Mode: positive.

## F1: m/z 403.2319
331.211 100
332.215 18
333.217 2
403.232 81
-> C18H36NaO8+; most likely C18H36O8 as [M+Na]+. No structure assigned. Estimated probability 0.85. tR 265 s.
Possible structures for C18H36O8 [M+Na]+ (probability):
CC(O)COC(C)COC(C)COC(C)COC(C)COCCC(=O)O: 0.30
CCC(C)COCCOCCOCCOCCOCCOCCC(=O)O: 0.12
CC(O)COC(C)COC(C)COC(C)COC(C)COC(C)C(=O)O (in silico): 0.03
not listed: 0.55
Peaks:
331.211 C15H32NaO6+
403.232 precursor

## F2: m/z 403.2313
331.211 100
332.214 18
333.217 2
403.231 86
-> C18H36NaO8+; most likely C18H36O8 as [M+Na]+. No structure assigned. Estimated probability 0.85. tR 266 s.
Possible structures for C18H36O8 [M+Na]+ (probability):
CC(O)COC(C)COC(C)COC(C)COC(C)COCCC(=O)O: 0.30
CCC(C)COCCOCCOCCOCCOCCOCCC(=O)O: 0.12
CC(O)COC(C)COC(C)COC(C)COC(C)COC(C)C(=O)O (in silico): 0.03
not listed: 0.55
Peaks:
331.211 C15H32NaO6+
403.231 precursor

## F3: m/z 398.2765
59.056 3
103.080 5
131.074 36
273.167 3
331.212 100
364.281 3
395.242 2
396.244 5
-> Ion formula probably C18H40NO8+. This ion alone may not settle the call. tR 268 s.

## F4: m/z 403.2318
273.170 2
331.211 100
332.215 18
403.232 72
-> C18H36NaO8+; most likely C18H36O8 as [M+Na]+. No structure assigned. Estimated probability 0.85. tR 269 s.
Possible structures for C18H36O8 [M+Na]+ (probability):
CC(O)COC(C)COC(C)COC(C)COC(C)COCCC(=O)O: 0.30
CCC(C)COCCOCCOCCOCCOCCOCCC(=O)O: 0.12
CC(O)COC(C)COC(C)COC(C)COC(C)COC(C)C(=O)O (in silico): 0.03
not listed: 0.55
Peaks:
331.211 C15H32NaO6+
403.232 precursor

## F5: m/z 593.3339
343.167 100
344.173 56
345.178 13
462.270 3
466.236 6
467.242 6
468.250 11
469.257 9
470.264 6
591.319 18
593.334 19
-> C33H45N4O6+; most likely C33H44N4O6 as [M+H]+. No structure assigned. Class: Tetrapyrroles and derivatives. Estimated probability 0.88. tR 269 s.
Possible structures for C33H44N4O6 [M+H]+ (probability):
CCC1=C(C)C(=O)NC1CC1=NC(=Cc2[nH]c(CC3NC(=O)C(CC)C3C)c(C)c2CCC(=O)O)C(CCC(=O)O)=C1C (in silico): 0.12
CCC=C(C)C(Cc1[nH]c(C=C2N=C(CC3NC(=O)C(C)=C3CC)C(C)=C2CCC(=O)O)c(CCC(=O)O)c1C)NC=O: 0.04
not listed: 0.84
Peaks:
466.236 C26H32N3O5+
468.250 C26H34N3O5+
469.257 C30H33N2O3+
593.334 precursor

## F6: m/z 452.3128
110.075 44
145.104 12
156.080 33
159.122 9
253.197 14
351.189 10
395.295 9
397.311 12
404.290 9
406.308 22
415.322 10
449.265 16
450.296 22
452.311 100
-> Neutral losses: CH2O2 to 406.308. tR 272 s.

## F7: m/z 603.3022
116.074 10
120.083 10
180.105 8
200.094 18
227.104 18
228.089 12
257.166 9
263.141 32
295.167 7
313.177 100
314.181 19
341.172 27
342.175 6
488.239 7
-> Ion formula probably C30H43N4O9+. Estimated probability 0.53. tR 274 s.
Peaks:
180.105 C10H14NO2+
200.094 C9H14NO4+
227.104 C10H15N2O4+
228.089 C10H14NO5+
257.166 C16H21N2O+
263.141 C14H19N2O3+
295.167 C15H23N2O4+

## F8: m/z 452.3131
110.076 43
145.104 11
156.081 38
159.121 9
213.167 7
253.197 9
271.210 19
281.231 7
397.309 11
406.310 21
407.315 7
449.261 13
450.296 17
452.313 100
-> The ion is C24H42N3O5+. A better scan would help confirm this. tR 275 s.

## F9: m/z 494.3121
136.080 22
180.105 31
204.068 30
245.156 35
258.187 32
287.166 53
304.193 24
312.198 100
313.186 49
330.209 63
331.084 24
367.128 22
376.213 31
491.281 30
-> Ion formula probably C27H44NO7+. The call may need more than this one scan. Estimated probability 0.73. tR 284 s.
Peaks:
180.105 C10H14NO2+
204.068 C11H10NO3+
245.156 C16H21O2+
258.187 C17H24NO+
287.166 C18H23O3+
304.193 C18H26NO3+
330.209 C20H28NO3+
376.213 C21H30NO5+

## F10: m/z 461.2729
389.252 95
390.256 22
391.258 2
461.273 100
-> C21H42NaO9+; most likely C21H42O9 as [M+Na]+. No structure assigned. Estimated probability 0.78. tR 287 s.
Possible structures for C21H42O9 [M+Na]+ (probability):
CC(O)COC(C)COC(C)COC(C)COC(C)COC(C)COCCC(=O)O: 0.24
CC(O)COC(C)COC(C)COC(C)COC(C)COC(C)COC(C)C(=O)O (in silico): 0.11
not listed: 0.65

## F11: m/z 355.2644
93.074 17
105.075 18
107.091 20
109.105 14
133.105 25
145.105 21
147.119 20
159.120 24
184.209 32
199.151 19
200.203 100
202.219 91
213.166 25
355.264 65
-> The ion is C24H35O2+. A better scan would help confirm this. Some main peaks are unassigned, so the spectrum may be mixed. tR 288 s.

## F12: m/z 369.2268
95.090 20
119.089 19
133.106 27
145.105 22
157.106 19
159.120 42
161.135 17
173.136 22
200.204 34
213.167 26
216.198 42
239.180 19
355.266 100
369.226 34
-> The ion is C18H34NaO6+. This ion alone may not settle the call. Some main peaks are unassigned, so the spectrum may be mixed. tR 288 s.

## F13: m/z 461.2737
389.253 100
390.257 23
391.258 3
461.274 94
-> C21H42NaO9+; most likely C21H42O9 as [M+Na]+. No structure assigned. Estimated probability 0.78. tR 289 s.
Possible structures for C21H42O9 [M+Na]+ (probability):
CC(O)COC(C)COC(C)COC(C)COC(C)COC(C)COCCC(=O)O: 0.24
CC(O)COC(C)COC(C)COC(C)COC(C)COC(C)COC(C)C(=O)O (in silico): 0.11
not listed: 0.65

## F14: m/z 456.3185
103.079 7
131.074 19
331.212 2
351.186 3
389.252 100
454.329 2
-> Ion formula probably C21H46NO9+. A better scan would help confirm this. tR 290 s.

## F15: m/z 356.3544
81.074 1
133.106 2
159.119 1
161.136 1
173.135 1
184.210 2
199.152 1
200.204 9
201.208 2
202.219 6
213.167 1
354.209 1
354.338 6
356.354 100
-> Ion formula probably C22H46NO2+. A better scan would help confirm this. tR 291 s.

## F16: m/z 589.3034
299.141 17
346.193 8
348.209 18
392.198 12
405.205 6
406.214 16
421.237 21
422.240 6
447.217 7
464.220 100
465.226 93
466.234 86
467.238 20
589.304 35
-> C33H41N4O6+; most likely C33H40N4O6 as [M+H]+. No structure assigned. tR 291 s.

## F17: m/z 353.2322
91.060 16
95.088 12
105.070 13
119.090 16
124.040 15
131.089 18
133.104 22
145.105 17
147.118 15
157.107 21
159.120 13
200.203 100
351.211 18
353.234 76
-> Ion formula probably C20H33O5+. Some main peaks are unassigned, so the spectrum may be mixed. tR 295 s.

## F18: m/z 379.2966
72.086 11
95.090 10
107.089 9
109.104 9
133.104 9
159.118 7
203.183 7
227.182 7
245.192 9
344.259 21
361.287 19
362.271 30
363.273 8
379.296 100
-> Ion formula probably C22H39N2O3+. tR 297 s.

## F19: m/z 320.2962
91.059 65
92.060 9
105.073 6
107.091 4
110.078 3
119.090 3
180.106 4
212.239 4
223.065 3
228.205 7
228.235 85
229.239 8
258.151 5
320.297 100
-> The ion is C21H38NO+. Class: Benzene and substituted derivatives. A better scan would help confirm this. Estimated probability 0.97. tR 297 s.
Possible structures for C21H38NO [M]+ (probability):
benzyl-(2-hydroxydodecyl)-dimethylazanium, CCCCCCCCCCC(O)C[N+](C)(C)Cc1ccccc1: 0.16
benzyl-(12-hydroxydodecyl)-dimethylazanium, C[N+](C)(CCCCCCCCCCCCO)Cc1ccccc1: 0.10
benzyl-(11-hydroxydodecyl)-dimethylazanium, CC(O)CCCCCCCCCC[N+](C)(C)Cc1ccccc1: 0.04
not listed: 0.70
Peaks:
212.239 C14H30N+
228.235 C14H30NO+
320.297 precursor

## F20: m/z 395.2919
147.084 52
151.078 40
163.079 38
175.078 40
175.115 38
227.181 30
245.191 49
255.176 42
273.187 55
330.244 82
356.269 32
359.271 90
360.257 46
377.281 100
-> The ion is C22H39N2O4+. A better scan would help confirm this. tR 299 s.

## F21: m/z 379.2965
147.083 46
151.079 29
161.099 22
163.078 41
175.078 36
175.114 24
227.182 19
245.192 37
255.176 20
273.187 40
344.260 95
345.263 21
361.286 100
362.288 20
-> Ion formula probably C22H39N2O3+. Estimated probability 0.54. tR 302 s.
Peaks:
161.099 C11H13O+
163.078 C10H11O2+
175.078 C11H11O2+
175.114 C12H15O+
245.192 C17H25O+
344.260 C22H34NO2+
361.286 C22H37N2O2+

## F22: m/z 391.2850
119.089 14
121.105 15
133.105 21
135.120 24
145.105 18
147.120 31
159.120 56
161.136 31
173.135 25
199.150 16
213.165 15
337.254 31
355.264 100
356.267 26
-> The ion is C24H39O4+. A better scan would help confirm this. Some main peaks are unassigned, so the spectrum may be mixed. tR 303 s.

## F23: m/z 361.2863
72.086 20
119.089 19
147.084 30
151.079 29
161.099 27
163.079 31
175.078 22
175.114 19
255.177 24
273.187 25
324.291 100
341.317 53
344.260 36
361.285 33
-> The ion is C22H37N2O2+. A better scan would help confirm this. Some main peaks are unassigned, so the spectrum may be mixed. tR 305 s.

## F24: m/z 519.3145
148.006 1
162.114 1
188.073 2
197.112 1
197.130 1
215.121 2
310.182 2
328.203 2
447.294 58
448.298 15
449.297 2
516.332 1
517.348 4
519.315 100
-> C24H48NaO10+; most likely C24H48O10 as [M+Na]+. No structure assigned. This ion alone may not settle the call. Estimated probability 0.70. tR 307 s.
Peaks:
447.294 C21H44NaO8+
519.315 precursor

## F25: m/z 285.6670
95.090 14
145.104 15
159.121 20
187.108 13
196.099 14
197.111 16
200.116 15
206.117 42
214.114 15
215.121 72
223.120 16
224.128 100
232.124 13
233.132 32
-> Not annotated. tR 308 s.

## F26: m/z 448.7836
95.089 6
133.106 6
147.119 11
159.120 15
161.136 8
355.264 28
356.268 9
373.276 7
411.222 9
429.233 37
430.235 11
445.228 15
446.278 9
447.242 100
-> Unassigned. tR 309 s.

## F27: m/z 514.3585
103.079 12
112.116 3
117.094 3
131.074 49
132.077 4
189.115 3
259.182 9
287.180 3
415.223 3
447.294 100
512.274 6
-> Ion formula probably C24H52NO10+. A better scan would help confirm this. tR 309 s.

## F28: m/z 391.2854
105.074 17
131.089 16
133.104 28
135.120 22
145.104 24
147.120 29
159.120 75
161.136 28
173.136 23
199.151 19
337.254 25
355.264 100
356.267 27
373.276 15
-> The ion is C24H39O4+. A better scan would help confirm this. Some main peaks are unassigned, so the spectrum may be mixed. tR 310 s.

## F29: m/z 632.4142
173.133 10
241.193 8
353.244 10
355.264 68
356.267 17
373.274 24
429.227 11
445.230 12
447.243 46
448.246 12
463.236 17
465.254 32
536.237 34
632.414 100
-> Unassigned. tR 312 s.

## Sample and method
Source: Mus musculus
Mass spectrometer: impact
Preparation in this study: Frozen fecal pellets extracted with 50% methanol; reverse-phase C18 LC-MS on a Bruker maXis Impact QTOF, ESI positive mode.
Sample: treatment: uninfected control; infection phase: post; method: LC-MS C18 positive ESI, maXis Impact; material: feces; latitude and longitude as deposited: 32.84 N, 117.26 W; extract: 50% methanol; time: day 90 post-infection; health: healthy
Accession: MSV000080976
